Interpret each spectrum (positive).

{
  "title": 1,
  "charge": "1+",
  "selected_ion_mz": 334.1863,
  "peaks": {"83.086": [1.00, "C6H11+"], "84.089": 0.07, "90.019": [0.12, "C2H4NO3+"], "101.097": [0.34, "C6H13O+"], "234.097": [0.04, "C9H16NO6+"]}
}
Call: Best ion formula, uncertain: C15H28NO7+. RT = 3.9 min

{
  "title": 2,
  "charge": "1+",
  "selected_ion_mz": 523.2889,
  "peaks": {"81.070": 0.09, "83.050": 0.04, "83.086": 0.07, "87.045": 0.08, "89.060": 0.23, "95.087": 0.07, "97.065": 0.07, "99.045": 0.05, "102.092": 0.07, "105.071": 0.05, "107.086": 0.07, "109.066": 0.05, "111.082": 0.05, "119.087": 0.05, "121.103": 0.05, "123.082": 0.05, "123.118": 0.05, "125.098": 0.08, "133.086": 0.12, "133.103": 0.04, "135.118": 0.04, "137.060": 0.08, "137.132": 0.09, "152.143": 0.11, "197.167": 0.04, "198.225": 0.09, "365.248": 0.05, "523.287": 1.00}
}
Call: Low-mass fragments fit 152.143 C10H18N+, 137.132 C10H17+, 107.086 C8H11+, 102.092 C5H12NO+, 97.065 C6H9O+, 89.060 C4H9O2+, 87.045 C4H7O2+, 83.086 C6H11+, 81.070 C6H9+. RT = 4.0 min

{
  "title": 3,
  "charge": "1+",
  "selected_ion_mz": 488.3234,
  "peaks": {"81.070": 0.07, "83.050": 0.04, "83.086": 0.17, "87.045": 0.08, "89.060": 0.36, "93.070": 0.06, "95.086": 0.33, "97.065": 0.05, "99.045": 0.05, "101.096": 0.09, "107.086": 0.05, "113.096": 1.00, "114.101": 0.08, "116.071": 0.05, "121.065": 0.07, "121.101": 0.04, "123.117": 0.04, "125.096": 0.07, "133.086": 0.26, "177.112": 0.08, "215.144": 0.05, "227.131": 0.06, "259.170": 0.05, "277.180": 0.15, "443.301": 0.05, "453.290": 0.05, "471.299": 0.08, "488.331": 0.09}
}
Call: Low-mass fragments fit 125.096 C8H13O+, 121.065 C8H9O+, 113.096 C7H13O+, 101.096 C6H13O+, 99.045 C5H7O2+, 97.065 C6H9O+, 95.086 C7H11+, 93.070 C7H9+, 89.060 C4H9O2+, 87.045 C4H7O2+, 83.086 C6H11+, 81.070 C6H9+. Formula candidates: C25H46NO8+ 0.16. RT = 4.1 min

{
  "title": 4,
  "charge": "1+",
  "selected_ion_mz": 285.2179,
  "peaks": {"81.070": [0.13, "C6H9+"], "95.086": [0.14, "C7H11+"], "107.086": [0.05, "C8H11+"], "123.117": [0.06, "C9H15+"], "137.133": [0.76, "C10H17+"], "138.136": 0.09, "154.159": [0.05, "C10H20N+"], "175.015": 0.14, "180.138": [0.23, "C11H18NO+"], "182.154": [0.25, "C11H20NO+"], "184.169": [0.06, "C11H22NO+"], "199.181": [0.73, "C11H23N2O+ (C4H6O2 lost)"], "200.184": 0.12, "225.160": [1.00, "C12H21N2O2+ (C3H8O lost)"], "226.163": 0.17, "231.078": 0.04, "253.086": 0.05, "285.217": [0.12, "C15H29N2O3+ (precursor)"]}
}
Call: Best ion formula, uncertain: C15H29N2O3+. RT = 3.9 min

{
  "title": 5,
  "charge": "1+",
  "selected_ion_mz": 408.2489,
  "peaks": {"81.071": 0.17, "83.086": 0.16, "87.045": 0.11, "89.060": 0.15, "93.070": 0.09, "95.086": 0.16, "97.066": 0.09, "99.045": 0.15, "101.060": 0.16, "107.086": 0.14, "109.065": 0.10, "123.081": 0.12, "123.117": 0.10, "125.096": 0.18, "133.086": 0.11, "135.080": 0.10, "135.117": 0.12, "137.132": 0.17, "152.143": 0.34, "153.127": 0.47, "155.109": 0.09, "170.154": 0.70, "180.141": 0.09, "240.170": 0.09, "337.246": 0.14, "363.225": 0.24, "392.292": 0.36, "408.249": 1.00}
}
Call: Low-mass fragments fit 153.127 C10H17O+, 152.143 C10H18N+, 137.132 C10H17+, 135.117 C10H15+, 135.080 C9H11O+, 125.096 C8H13O+, 123.117 C9H15+, 123.081 C8H11O+, 109.065 C7H9O+, 107.086 C8H11+, 101.060 C5H9O2+, 99.045 C5H7O2+, 97.066 C6H9O+, 95.086 C7H11+, 93.070 C7H9+, 89.060 C4H9O2+, 87.045 C4H7O2+, 83.086 C6H11+, 81.071 C6H9+. RT = 3.9 min

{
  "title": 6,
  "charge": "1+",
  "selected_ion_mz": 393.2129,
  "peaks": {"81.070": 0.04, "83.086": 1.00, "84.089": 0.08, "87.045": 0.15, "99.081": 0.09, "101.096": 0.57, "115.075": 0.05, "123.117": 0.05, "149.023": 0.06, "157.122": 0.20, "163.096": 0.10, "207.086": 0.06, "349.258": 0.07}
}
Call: Low-mass fragments fit 115.075 C6H11O2+, 101.096 C6H13O+, 99.081 C6H11O+, 87.045 C4H7O2+, 83.086 C6H11+. Formula candidates: C18H33O9+ 0.27; C19H29N4O5+ 0.10. RT = 4.2 min

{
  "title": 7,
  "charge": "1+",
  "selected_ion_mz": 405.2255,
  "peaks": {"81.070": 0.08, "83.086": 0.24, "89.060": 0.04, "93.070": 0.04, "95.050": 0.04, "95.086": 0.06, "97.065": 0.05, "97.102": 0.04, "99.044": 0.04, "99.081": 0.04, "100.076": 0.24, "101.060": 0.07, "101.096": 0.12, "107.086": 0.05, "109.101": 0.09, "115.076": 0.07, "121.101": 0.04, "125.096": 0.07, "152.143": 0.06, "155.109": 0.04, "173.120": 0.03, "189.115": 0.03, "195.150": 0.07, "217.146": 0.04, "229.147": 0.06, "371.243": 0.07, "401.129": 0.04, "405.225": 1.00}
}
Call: Low-mass fragments fit 152.143 C10H18N+, 125.096 C8H13O+, 121.101 C9H13+, 115.076 C6H11O2+, 109.101 C8H13+, 107.086 C8H11+, 101.096 C6H13O+, 101.060 C5H9O2+, 100.076 C5H10NO+, 99.081 C6H11O+, 99.044 C5H7O2+, 97.102 C7H13+, 97.065 C6H9O+, 95.086 C7H11+, 95.050 C6H7O+, 93.070 C7H9+, 89.060 C4H9O2+, 83.086 C6H11+, 81.070 C6H9+. RT = 4.1 min

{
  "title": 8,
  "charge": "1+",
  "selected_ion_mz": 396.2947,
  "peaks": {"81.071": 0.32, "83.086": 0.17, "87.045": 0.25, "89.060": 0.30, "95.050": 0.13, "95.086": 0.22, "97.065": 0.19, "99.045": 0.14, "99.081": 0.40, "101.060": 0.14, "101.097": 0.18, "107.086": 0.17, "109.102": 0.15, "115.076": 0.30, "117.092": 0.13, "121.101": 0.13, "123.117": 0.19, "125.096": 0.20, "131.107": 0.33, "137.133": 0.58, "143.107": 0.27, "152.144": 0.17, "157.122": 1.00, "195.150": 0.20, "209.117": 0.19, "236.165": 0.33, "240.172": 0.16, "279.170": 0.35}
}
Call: Low-mass fragments fit 157.122 C9H17O2+, 152.144 C10H18N+, 143.107 C8H15O2+, 137.133 C10H17+, 131.107 C7H15O2+, 125.096 C8H13O+, 123.117 C9H15+, 121.101 C9H13+, 117.092 C6H13O2+, 115.076 C6H11O2+, 109.102 C8H13+, 107.086 C8H11+, 101.097 C6H13O+, 101.060 C5H9O2+, 99.081 C6H11O+, 99.045 C5H7O2+, 97.065 C6H9O+, 95.086 C7H11+, 95.050 C6H7O+, 89.060 C4H9O2+, 87.045 C4H7O2+, 83.086 C6H11+, 81.071 C6H9+. Formula candidates: C19H42NO7+ 0.33. RT = 3.8 min

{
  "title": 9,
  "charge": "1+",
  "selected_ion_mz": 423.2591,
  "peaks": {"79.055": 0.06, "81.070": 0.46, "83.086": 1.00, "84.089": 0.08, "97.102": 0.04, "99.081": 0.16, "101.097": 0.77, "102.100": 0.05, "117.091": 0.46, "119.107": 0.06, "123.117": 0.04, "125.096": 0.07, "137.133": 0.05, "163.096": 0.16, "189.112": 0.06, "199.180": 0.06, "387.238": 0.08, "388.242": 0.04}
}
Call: Formula candidates: C20H39O9+ 0.78. The first would be C20H38O9 as [M+H]+. Assuming C20H39O9+: fragments: 387.238 C20H35O7+, 189.112 C9H17O4+, 163.096 C7H15O4+, 137.133 C10H17+, 125.096 C8H13O+, 123.117 C9H15+, 119.107 C6H15O2+, 117.091 C6H13O2+, 101.097 C6H13O+, 99.081 C6H11O+, 97.102 C7H13+, 83.086 C6H11+, 81.070 C6H9+, 79.055 C6H7+. RT = 3.9 min

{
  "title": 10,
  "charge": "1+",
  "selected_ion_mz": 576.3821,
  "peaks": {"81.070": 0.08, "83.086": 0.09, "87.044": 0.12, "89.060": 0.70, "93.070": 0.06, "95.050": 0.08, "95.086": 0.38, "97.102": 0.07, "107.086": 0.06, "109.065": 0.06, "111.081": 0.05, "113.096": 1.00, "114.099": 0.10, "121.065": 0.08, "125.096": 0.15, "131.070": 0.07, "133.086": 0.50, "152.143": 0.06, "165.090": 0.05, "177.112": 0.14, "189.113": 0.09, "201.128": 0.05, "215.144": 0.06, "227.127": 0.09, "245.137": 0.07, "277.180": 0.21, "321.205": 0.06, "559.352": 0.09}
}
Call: Low-mass fragments fit 152.143 C10H18N+, 131.070 C6H11O3+, 125.096 C8H13O+, 121.065 C8H9O+, 113.096 C7H13O+, 111.081 C7H11O+, 109.065 C7H9O+, 107.086 C8H11+, 97.102 C7H13+, 95.086 C7H11+, 95.050 C6H7O+, 93.070 C7H9+, 89.060 C4H9O2+, 87.044 C4H7O2+, 83.086 C6H11+, 81.070 C6H9+. RT = 4.2 min

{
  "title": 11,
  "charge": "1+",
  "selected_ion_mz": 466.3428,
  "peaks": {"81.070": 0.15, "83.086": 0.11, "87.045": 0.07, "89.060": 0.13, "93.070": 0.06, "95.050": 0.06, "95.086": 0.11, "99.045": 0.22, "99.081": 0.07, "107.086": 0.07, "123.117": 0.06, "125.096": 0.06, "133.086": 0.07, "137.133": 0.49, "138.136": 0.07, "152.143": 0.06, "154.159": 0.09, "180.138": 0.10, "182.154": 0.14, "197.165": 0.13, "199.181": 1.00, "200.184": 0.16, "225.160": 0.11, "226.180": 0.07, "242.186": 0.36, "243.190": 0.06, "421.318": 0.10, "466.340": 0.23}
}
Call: Low-mass fragments fit 154.159 C10H20N+, 152.143 C10H18N+, 137.133 C10H17+, 125.096 C8H13O+, 123.117 C9H15+, 107.086 C8H11+, 99.081 C6H11O+, 99.045 C5H7O2+, 95.086 C7H11+, 95.050 C6H7O+, 93.070 C7H9+, 89.060 C4H9O2+, 87.045 C4H7O2+, 83.086 C6H11+, 81.070 C6H9+. Formula candidates: C29H44N3O2+ 0.47. RT = 3.9 min

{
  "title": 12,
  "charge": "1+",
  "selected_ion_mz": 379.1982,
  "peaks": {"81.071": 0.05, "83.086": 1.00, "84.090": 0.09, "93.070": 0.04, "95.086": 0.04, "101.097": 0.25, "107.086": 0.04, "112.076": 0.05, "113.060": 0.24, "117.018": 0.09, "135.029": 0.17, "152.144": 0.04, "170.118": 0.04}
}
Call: Low-mass fragments fit 113.060 C6H9O2+, 112.076 C6H10NO+, 101.097 C6H13O+, 83.086 C6H11+. RT = 4.0 min

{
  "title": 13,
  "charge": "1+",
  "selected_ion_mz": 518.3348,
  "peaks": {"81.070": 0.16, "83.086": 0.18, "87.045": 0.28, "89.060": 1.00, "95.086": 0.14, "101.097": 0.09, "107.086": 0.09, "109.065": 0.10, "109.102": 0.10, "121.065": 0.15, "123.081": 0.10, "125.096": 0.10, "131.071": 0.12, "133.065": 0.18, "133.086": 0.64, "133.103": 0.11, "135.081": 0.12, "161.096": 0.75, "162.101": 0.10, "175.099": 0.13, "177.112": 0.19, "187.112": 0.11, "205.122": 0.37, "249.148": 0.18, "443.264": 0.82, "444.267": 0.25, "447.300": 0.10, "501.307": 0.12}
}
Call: Low-mass fragments fit 135.081 C9H11O+, 131.071 C6H11O3+, 125.096 C8H13O+, 123.081 C8H11O+, 121.065 C8H9O+, 109.102 C8H13+, 109.065 C7H9O+, 107.086 C8H11+, 101.097 C6H13O+, 95.086 C7H11+, 89.060 C4H9O2+, 87.045 C4H7O2+, 83.086 C6H11+, 81.070 C6H9+. RT = 3.9 min

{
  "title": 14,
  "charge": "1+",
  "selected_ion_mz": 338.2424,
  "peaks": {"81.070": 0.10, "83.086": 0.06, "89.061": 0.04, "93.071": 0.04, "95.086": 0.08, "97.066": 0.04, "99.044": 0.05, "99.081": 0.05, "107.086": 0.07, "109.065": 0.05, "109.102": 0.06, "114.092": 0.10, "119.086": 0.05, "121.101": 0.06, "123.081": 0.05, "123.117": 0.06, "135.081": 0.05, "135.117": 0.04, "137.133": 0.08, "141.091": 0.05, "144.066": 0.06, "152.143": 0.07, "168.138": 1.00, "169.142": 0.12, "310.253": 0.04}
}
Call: Low-mass fragments fit 152.143 C10H18N+, 144.066 C6H10NO3+, 137.133 C10H17+, 135.081 C9H11O+, 123.117 C9H15+, 121.101 C9H13+, 114.092 C6H12NO+, 109.102 C8H13+, 107.086 C8H11+, 95.086 C7H11+, 83.086 C6H11+, 81.070 C6H9+. Formula candidates: C18H32N3O3+ 0.08. RT = 4.1 min

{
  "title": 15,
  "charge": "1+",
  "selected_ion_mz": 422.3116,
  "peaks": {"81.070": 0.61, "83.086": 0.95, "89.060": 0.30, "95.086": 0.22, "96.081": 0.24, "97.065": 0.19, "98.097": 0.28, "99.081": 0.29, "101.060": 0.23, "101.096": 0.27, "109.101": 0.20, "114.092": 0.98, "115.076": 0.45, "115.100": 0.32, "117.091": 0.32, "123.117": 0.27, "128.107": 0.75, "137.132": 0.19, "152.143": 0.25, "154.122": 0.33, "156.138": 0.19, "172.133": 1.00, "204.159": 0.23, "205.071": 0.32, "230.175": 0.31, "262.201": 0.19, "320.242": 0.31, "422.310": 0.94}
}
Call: Formula candidates: C21H44NO7+ 0.70. Assuming C21H44NO7+: fragments: 262.201 C13H28NO4+, 230.175 C12H24NO3+, 205.071 C8H13O6+, 204.159 C10H22NO3+, 172.133 C9H18NO2+, 156.138 C9H18NO+, 154.122 C9H16NO+, 152.143 C10H18N+, 137.132 C10H17+, 123.117 C9H15+, 117.091 C6H13O2+, 115.076 C6H11O2+, 109.101 C8H13+, 101.096 C6H13O+, 101.060 C5H9O2+, 99.081 C6H11O+, 97.065 C6H9O+, 95.086 C7H11+, 89.060 C4H9O2+, 83.086 C6H11+, 81.070 C6H9+. RT = 4.1 min

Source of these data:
Listed for the study as a whole: Homo sapiens, environmental samples
Mass spectrometer: Orbitrap (Q-Exactive)
Preparation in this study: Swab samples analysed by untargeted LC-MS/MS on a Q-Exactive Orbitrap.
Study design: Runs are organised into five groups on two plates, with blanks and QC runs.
Sample: material: swab
